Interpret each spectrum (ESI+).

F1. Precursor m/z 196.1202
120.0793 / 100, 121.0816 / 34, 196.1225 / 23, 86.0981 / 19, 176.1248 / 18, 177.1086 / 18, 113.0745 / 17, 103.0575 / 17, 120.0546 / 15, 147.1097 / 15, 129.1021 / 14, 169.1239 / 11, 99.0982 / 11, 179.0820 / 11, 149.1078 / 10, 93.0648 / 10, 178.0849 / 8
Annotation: By mass alone: 86.0981 C5H12N+. Commonly read as 86.0981 (leucine or isoleucine immonium), though other structures fit. No formula scored well. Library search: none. Observed at 91 s.

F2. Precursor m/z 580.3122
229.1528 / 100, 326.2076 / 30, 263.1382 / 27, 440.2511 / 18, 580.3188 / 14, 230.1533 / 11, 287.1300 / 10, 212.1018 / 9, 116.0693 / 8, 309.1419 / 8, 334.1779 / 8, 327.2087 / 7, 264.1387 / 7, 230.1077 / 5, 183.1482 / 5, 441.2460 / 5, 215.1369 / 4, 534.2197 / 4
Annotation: Tentative composition C29H43N5NaO6+. This ion alone may not settle the call. (p = 0.57). Observed at 196 s.

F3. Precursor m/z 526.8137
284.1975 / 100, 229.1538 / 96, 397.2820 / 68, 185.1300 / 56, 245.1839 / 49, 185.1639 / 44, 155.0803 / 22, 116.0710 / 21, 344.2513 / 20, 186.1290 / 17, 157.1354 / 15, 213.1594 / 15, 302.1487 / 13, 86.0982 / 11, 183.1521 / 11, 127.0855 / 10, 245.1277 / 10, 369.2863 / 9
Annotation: By mass alone: 116.0710 C5H10NO2+, 86.0982 C5H12N+. No formula scored well. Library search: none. Observed at 199 s.

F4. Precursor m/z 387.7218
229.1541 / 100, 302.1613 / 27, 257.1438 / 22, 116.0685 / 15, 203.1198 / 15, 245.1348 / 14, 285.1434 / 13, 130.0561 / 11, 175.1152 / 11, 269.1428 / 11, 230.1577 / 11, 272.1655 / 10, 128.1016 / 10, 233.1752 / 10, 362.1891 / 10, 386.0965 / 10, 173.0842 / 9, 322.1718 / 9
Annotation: By mass alone: 116.0685 C5H10NO2+. No formula scored well. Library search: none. Observed at 221 s.

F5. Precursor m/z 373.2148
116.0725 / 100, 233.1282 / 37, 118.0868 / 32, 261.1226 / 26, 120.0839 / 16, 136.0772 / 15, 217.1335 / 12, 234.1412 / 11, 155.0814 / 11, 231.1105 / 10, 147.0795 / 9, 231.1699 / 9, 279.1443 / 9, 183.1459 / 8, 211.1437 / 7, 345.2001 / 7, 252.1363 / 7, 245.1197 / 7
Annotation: By mass alone: 118.0868 C5H12NO2+. No formula scored well. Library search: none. Observed at 223 s.

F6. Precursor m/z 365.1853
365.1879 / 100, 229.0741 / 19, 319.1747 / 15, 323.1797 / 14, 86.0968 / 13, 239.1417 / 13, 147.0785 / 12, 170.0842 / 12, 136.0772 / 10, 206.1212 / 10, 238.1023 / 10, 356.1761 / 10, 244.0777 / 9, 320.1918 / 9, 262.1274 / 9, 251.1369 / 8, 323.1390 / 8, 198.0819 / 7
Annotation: Losses from the precursor: C3H6 to 323.1390. By mass alone: 86.0968 C5H12N+. Commonly read as 86.0968 (leucine or isoleucine immonium), though other structures fit. No formula scored well. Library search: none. Observed at 239 s.

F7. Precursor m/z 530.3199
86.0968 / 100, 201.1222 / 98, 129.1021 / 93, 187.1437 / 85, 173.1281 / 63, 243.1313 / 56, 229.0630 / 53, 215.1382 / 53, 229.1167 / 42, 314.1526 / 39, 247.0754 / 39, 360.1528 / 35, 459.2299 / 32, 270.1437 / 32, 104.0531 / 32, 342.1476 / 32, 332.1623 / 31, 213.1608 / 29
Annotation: By mass alone: 86.0968 C5H12N+. Commonly read as 86.0968 (leucine or isoleucine immonium), though other structures fit. Candidate ion formulas, none certain: C29H44N3O6+ 0.10. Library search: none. Observed at 388 s.

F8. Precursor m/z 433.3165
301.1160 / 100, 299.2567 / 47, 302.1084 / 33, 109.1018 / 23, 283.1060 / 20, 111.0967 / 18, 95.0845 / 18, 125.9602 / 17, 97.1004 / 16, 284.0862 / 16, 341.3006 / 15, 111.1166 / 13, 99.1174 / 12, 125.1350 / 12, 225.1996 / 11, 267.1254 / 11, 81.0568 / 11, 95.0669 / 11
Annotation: By mass alone: 111.1166 C8H15+, 109.1018 C8H13+, 99.1174 C7H15+, 97.1004 C7H13+. No formula scored well. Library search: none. Observed at 515 s.

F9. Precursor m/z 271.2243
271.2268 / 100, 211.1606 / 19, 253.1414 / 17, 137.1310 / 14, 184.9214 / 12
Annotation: Composition C16H31O3+; not identified further. May be an in-source fragment. Observed at 521 s.

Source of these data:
Source: Staphylococcus epidermidis
Mass spectrometer: maXis
Run details: medium: Tryptic Soy Broth; setting: healthy human skin isolate; material: bacterial culture supernatant extract; extract: methanol
Dataset: Staphylococcus healthy skin isolates
Accession: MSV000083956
